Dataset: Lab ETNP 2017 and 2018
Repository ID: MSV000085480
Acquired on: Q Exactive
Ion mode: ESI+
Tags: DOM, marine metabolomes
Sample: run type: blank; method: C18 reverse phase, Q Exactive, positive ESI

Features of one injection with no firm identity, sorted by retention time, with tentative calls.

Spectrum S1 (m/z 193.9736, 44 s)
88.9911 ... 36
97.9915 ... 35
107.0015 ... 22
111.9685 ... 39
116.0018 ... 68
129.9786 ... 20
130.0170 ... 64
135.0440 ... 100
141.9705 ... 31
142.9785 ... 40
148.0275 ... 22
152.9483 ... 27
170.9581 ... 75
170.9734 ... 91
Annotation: Likely inorganic or metal-containing ion. A better scan would help confirm this.

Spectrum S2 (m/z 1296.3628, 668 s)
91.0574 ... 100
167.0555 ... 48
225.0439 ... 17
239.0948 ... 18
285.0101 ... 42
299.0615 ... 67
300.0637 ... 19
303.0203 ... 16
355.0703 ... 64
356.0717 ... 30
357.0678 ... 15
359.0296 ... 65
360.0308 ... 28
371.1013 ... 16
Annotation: Likely siloxane background ion.

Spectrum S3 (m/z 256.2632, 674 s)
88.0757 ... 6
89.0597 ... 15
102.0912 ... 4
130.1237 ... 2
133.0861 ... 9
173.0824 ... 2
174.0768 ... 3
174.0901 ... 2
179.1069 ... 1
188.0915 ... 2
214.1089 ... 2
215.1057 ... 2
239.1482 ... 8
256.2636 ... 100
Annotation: Composition C16H34NO+; not identified further. A better scan would help confirm this.

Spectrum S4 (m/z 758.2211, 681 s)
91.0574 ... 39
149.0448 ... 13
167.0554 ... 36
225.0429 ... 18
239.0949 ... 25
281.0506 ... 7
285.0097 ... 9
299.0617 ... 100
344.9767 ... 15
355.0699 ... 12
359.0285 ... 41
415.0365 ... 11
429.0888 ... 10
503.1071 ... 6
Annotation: Likely siloxane background ion.

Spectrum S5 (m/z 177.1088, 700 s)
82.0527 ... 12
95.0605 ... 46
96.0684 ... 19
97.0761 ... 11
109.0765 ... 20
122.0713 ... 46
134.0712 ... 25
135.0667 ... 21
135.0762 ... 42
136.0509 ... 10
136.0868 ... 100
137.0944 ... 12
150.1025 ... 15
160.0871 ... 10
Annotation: No confident formula. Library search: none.

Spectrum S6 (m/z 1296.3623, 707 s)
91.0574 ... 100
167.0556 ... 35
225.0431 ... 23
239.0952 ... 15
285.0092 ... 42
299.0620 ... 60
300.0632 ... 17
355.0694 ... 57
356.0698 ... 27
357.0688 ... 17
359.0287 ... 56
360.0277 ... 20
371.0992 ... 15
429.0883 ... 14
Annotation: Likely siloxane background ion.
